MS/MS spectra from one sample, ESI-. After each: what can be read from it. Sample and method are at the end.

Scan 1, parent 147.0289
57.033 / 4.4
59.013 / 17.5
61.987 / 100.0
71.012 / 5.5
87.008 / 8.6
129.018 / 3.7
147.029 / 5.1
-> Composition C5H7O5-; not identified further. Much of the strong signal is not assigned to this ion. Retention time: 474 s. Energy setting: 30.

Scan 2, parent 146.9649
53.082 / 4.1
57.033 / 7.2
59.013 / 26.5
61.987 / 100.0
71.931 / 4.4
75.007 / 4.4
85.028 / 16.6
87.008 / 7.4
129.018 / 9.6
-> Formula: undetermined. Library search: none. The spectrum may be mixed. Retention time: 470 s. Energy setting: 30.

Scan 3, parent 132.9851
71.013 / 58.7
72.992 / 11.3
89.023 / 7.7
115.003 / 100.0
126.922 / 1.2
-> Formula: undetermined. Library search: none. The spectrum may be mixed. Retention time: 468 s. Energy setting: 30.

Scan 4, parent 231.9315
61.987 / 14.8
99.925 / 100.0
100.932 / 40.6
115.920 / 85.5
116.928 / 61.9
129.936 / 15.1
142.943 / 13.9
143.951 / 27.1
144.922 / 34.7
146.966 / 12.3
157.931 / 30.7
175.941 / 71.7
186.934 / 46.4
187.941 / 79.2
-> Likely inorganic or metal-containing ion. Retention time: 471 s. Energy setting: 30.

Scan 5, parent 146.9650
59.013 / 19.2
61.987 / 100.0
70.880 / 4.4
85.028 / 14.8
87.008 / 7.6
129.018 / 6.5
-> Formula: undetermined. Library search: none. The spectrum may be mixed. Retention time: 466 s. Energy setting: 30.

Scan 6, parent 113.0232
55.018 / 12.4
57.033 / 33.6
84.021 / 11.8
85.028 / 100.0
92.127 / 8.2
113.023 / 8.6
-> Neutral losses: CO to 85.028. By mass alone: 85.028 C4H5O2-, 57.033 C3H5O-, 55.018 C3H3O-. Formula: undetermined. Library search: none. The spectrum may be mixed. Retention time: 457 s. Energy setting: 30.

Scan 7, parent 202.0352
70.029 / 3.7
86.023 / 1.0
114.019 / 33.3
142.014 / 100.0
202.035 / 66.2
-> Best ion formula, uncertain: C7H8NO6-. Retention time: 468 s. Energy setting: 30.
Peaks:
- 114.019 C4H4NO3-
- 142.014 C5H4NO4-
- 202.035 precursor

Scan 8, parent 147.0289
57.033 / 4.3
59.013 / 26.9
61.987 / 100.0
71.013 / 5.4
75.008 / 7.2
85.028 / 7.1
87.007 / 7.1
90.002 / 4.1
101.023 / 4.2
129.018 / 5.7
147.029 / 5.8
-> Composition C5H7O5-; not identified further. Much of the strong signal is not assigned to this ion. Retention time: 470 s. Energy setting: 30.

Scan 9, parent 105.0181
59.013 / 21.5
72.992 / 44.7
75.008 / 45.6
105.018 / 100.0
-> Best ion formula, uncertain: C3H5O4-. Retention time: 472 s. Energy setting: 30.
Peaks:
- 59.013 C2H3O2-
- 72.992 C2HO3-
- 75.008 C2H3O3-
- 105.018 precursor

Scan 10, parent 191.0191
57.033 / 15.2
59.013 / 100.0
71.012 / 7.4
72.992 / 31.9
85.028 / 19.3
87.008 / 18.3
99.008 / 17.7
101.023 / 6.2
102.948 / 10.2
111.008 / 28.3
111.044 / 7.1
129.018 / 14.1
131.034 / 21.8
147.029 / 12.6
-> Best ion formula, uncertain: C6H7O7-. The spectrum may be mixed. Retention time: 472 s. Energy setting: 30.
Peaks:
- 57.033 C3H5O-
- 59.013 C2H3O2-
- 71.012 C3H3O2-
- 72.992 C2HO3-
- 85.028 C4H5O2-
- 87.008 C3H3O3-
- 99.008 C4H3O3-
- 101.023 C4H5O3-
- 111.008 C5H3O3-
- 129.018 C5H5O4-
- 147.029 C5H7O5-
Structure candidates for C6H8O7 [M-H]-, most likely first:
- 0.13 O=CC(O)C(O)C(=O)C(O)C(=O)O (in silico)
- 0.03 Glucaro-1,4-lactone, O=C1OC(C(O)C(=O)O)C(O)C1O
- 0.03 galactaro-1,5-lactone, O=C1OC(C(=O)O)C(O)C(O)C1O
- 0.81 not listed

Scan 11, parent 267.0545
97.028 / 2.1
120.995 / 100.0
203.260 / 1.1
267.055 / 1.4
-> Best ion formula, uncertain: C9H15O7S-. Likely class: Carboxylic acids and derivatives. Retention time: 469 s. Energy setting: 30.
Peaks:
- 120.995 C3H5O3S-
- 267.055 precursor

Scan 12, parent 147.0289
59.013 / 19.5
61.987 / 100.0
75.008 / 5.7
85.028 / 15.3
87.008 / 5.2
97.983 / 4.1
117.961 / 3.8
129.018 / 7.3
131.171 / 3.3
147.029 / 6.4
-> Composition C5H7O5-; not identified further. Much of the strong signal is not assigned to this ion. Retention time: 463 s. Energy setting: 30.

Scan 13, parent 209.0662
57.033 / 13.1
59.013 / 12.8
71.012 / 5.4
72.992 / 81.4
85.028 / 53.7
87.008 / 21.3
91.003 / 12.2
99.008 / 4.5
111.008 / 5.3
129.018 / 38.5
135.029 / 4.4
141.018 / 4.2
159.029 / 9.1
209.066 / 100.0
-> By mass alone: 87.008 C3H3O3-, 85.028 C4H5O2-, 72.992 C2HO3-, 71.012 C3H3O2-, 59.013 C2H3O2-, 57.033 C3H5O-. Formula: undetermined. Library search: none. Retention time: 473 s. Energy setting: 30.

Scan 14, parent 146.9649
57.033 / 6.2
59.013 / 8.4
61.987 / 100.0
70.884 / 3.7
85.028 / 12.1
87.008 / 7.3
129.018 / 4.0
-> Formula: undetermined. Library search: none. The spectrum may be mixed. Retention time: 473 s. Energy setting: 30.

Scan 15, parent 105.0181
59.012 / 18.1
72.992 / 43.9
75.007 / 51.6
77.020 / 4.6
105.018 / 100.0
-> Best ion formula, uncertain: C3H5O4-. Retention time: 468 s. Energy setting: 30.
Peaks:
- 59.012 C2H3O2-
- 72.992 C2HO3-
- 75.007 C2H3O3-
- 105.018 precursor

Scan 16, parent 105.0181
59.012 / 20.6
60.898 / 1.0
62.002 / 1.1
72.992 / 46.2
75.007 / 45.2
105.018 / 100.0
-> Best ion formula, uncertain: C3H5O4-. Retention time: 461 s. Energy setting: 30.
Peaks:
- 59.012 C2H3O2-
- 72.992 C2HO3-
- 75.007 C2H3O3-
- 105.018 precursor

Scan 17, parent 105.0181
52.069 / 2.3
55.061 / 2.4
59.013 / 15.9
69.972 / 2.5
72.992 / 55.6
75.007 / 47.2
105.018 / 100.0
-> Best ion formula, uncertain: C3H5O4-. Retention time: 464 s. Energy setting: 30.
Peaks:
- 59.013 C2H3O2-
- 72.992 C2HO3-
- 75.007 C2H3O3-
- 105.018 precursor

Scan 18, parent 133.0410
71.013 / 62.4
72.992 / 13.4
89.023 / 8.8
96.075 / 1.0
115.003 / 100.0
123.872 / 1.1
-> Formula: undetermined. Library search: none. The spectrum may be mixed. Retention time: 465 s. Energy setting: 30.

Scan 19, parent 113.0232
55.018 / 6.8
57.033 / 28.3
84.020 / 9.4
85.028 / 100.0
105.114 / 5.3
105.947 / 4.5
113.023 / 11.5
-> Neutral losses: CO to 85.028. By mass alone: 85.028 C4H5O2-, 57.033 C3H5O-, 55.018 C3H3O-. Formula: undetermined. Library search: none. The spectrum may be mixed. Retention time: 461 s. Energy setting: 30.

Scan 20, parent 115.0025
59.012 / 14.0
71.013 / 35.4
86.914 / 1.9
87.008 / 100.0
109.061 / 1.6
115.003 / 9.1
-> Neutral losses: CO to 87.008, CO2 to 71.013. By mass alone: 87.008 C3H3O3-, 71.013 C3H3O2-, 59.012 C2H3O2-. Formula: undetermined. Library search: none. Retention time: 458 s. Energy setting: 30.

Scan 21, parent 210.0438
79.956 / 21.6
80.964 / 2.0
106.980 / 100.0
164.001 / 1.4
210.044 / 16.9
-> C6H12NO5S-; most likely C6H13NO5S as [M-H]-. No structure assigned. Retention time: 454 s. Energy setting: 30.
Peaks:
- 106.980 C2H3O3S-
- 210.044 precursor
Structure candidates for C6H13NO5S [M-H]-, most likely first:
- 0.12 O=S(=O)(O)CC[N+]1([O-])CCOCC1 (in silico)
- 0.03 CCON(CCS(=O)(=O)O)C(C)=O (in silico)
- 0.85 not listed

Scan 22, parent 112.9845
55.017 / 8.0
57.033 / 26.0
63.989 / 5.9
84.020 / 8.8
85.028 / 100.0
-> Formula: undetermined. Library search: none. Retention time: 458 s. Energy setting: 30.

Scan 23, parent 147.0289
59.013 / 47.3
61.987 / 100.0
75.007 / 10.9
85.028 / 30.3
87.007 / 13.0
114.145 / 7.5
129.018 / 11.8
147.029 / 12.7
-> Composition C5H7O5-; not identified further. Retention time: 467 s. Energy setting: 30.
Peaks:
- 59.013 C2H3O2-
- 75.007 C2H3O3-
- 85.028 C4H5O2-
- 87.007 C3H3O3-
- 129.018 C5H5O4-
- 147.029 precursor

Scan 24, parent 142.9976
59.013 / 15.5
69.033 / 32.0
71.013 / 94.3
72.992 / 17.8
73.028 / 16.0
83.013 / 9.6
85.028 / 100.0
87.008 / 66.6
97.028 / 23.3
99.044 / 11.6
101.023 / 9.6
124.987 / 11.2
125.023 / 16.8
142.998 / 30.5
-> Composition C5H3O5-; not identified further. The spectrum may be mixed. Retention time: 457 s. Energy setting: 30.
Peaks:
- 59.013 C2H3O2-
- 71.013 C3H3O2-
- 72.992 C2HO3-
- 87.008 C3H3O3-
- 142.998 precursor

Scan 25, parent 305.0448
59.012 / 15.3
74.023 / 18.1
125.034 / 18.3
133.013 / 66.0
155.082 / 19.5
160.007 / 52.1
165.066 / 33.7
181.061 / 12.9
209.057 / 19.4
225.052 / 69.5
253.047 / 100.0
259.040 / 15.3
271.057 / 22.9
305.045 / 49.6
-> Best ion formula, uncertain: C10H13N2O7S-. Retention time: 468 s. Energy setting: 30.
Peaks:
- 59.012 C2H3O2-
- 74.023 C2H4NO2-
- 125.034 C5H5N2O2-
- 133.013 C4H5O5-
- 155.082 C7H11N2O2-
- 160.007 C5H6NO3S-
- 165.066 C8H9N2O2-
- 181.061 C8H9N2O3-
- 305.045 precursor

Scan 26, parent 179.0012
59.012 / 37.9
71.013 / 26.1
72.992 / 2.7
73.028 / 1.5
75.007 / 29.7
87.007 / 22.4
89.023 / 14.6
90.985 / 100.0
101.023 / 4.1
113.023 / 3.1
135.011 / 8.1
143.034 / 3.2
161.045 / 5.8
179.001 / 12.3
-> Ranked ion formulas (unconfirmed): C5H7O5S- (score 0.93, explains 90%). If right, neutral C5H8O5S, [M-H]-. If C5H7O5S-: peaks explained: 135.011 C4H7O3S-, 101.023 C4H5O3-, 90.985 C2H3O2S-, 89.023 C3H5O3-, 87.007 C3H3O3-, 75.007 C2H3O3-, 71.013 C3H3O2-, 59.012 C2H3O2-. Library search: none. The spectrum may be mixed. Retention time: 472 s. Energy setting: 30.

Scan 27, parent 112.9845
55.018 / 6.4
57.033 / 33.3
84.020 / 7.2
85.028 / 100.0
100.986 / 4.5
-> Formula: undetermined. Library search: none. Retention time: 455 s. Energy setting: 30.

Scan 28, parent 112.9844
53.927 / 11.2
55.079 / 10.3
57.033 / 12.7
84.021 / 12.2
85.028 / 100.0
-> Formula: undetermined. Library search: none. Retention time: 465 s. Energy setting: 30.

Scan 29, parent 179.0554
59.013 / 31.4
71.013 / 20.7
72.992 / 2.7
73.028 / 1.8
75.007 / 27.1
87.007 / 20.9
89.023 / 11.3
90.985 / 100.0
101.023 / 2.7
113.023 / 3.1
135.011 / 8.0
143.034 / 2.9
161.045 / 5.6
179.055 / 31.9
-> Composition C6H11O6-; not identified further. Retention time: 473 s. Energy setting: 30.
Peaks:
- 59.013 C2H3O2-
- 71.013 C3H3O2-
- 75.007 C2H3O3-
- 87.007 C3H3O3-
- 89.023 C3H5O3-
- 161.045 C6H9O5-
- 179.055 precursor

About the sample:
Sample origin: Arabidopsis thaliana
Instrument: Thermo Q Exactive HF hybrid Orbitrap
This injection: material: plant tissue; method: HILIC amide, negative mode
Study: Arabidopsis Nit1 knockout metabolomics
Accession: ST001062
